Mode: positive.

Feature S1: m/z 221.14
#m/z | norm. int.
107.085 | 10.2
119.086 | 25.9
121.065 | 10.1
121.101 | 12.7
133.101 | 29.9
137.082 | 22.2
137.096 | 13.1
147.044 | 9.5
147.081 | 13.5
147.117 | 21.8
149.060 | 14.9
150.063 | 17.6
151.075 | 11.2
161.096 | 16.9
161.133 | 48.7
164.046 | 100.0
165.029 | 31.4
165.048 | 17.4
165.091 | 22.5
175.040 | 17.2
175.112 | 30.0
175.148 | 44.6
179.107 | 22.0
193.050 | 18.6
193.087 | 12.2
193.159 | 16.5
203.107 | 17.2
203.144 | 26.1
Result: Low-mass fragments fit 161.133 C12H17+, 147.117 C11H15+. No confident formula. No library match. Retention 2.9 min.

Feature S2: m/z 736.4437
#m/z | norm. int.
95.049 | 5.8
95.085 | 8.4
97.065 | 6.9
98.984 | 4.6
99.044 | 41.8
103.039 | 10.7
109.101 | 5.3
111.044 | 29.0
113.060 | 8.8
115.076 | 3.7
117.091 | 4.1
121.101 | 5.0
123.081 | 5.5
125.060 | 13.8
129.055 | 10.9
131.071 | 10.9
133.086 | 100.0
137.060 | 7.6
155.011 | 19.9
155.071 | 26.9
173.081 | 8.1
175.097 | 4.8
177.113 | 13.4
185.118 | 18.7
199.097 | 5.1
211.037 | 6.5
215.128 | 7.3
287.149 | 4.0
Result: Low-mass fragments fit 155.071 C8H11O3+, 133.086 C6H13O3+, 131.071 C6H11O3+, 129.055 C6H9O3+, 121.101 C9H13+, 109.101 C8H13+, 103.039 C4H7O3+, 95.085 C7H11+. Often a marker: 133.086 (polyethylene glycol unit); isomers are possible. No confident formula. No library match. Retention 3.3 min.

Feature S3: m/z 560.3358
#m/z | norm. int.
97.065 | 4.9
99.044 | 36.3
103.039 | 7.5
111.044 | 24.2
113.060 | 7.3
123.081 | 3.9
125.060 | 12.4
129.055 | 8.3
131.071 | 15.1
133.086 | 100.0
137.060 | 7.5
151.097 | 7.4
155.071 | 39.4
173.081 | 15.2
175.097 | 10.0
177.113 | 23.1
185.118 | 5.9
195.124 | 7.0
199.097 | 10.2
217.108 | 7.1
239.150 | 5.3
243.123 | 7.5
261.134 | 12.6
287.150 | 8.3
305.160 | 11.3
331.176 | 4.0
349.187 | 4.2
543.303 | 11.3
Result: Low-mass fragments fit 155.071 C8H11O3+, 133.086 C6H13O3+, 131.071 C6H11O3+, 129.055 C6H9O3+, 125.060 C7H9O2+, 113.060 C6H9O2+, 103.039 C4H7O3+. Often a marker: 133.086 (polyethylene glycol unit); isomers are possible. No confident formula. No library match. Retention 3.3 min.

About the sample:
Organism: Homo sapiens
MS platform: LTQ Orbitrap Velos
Method: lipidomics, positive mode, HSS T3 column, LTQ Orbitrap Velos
Time: 36 h
Extract: MPLEx chloroform phase (lipids)
Treatment: mock infection
Material: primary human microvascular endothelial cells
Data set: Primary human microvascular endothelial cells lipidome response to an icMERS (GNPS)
Tags: omics, lipidomics, MERS-CoV
Accession: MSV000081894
